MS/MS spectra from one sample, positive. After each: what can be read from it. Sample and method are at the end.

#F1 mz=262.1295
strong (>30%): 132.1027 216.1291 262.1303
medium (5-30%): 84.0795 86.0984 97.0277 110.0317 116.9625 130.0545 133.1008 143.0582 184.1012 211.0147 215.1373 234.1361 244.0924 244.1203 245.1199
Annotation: Ion formula probably C11H20NO6+. A better scan would help confirm this. Retention time: 28 s.

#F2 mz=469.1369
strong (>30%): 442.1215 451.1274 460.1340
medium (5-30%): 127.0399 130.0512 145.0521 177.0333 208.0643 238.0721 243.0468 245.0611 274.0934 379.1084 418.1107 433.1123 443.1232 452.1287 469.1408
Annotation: Precursor loses H2O to 451.1274. Small ions: 127.0399 C6H7O3+. Formula: undetermined. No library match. Retention time: 70 s.

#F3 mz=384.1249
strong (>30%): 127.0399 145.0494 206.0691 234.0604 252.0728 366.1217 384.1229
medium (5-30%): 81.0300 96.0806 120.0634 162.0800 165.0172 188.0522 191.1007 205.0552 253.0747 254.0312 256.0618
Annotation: Small ions: 127.0399 C6H7O3+, 96.0806 C6H10N+. Formula: undetermined. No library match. Retention time: 91 s.

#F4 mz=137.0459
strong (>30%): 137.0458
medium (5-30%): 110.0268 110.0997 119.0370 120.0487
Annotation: Ion formula probably C5H5N4O+. Retention time: 101 s.

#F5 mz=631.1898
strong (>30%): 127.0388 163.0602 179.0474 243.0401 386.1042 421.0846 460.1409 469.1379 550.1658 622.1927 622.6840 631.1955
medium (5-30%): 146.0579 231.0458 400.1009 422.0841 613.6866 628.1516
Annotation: Precursor loses C6H10O5 to 469.1379. Formula: undetermined. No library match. Retention time: 107 s.

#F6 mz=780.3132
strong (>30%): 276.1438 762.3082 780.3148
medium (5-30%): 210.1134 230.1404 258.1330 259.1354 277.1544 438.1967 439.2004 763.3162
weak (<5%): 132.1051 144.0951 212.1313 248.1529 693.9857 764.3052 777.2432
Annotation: Ion C30H54NO22+, likely [M+H]+ of C30H53NO22; structure open. Likely class: Organooxygen compounds. Retention time: 111 s.
Annotated peaks: m/z 210.1134 C11H16NO3+ | m/z 230.1404 C11H20NO4+ | m/z 258.1330 C12H20NO5+ | m/z 276.1438 C12H22NO6+ | m/z 438.1967 C18H32NO11+ | m/z 762.3082 C30H52NO21+ loss of H2O | m/z 780.3148 C30H54NO22+ (precursor)

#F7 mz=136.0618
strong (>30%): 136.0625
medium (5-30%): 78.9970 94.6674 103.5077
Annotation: Ion formula probably C5H6N5+. A better scan would help confirm this. Retention time: 114 s.

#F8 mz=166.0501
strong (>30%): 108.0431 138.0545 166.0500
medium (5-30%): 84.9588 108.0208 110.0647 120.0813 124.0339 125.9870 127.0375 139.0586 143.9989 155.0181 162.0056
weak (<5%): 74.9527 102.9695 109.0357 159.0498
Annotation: Ion formula probably C8H8NO3+. This spectrum alone may not be enough to confirm it. Retention time: 117 s.

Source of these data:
Sample origin: Mus musculus
Acquired on: maXis
Sample: material: liver; treatment: saline, Streptococcus
Dataset: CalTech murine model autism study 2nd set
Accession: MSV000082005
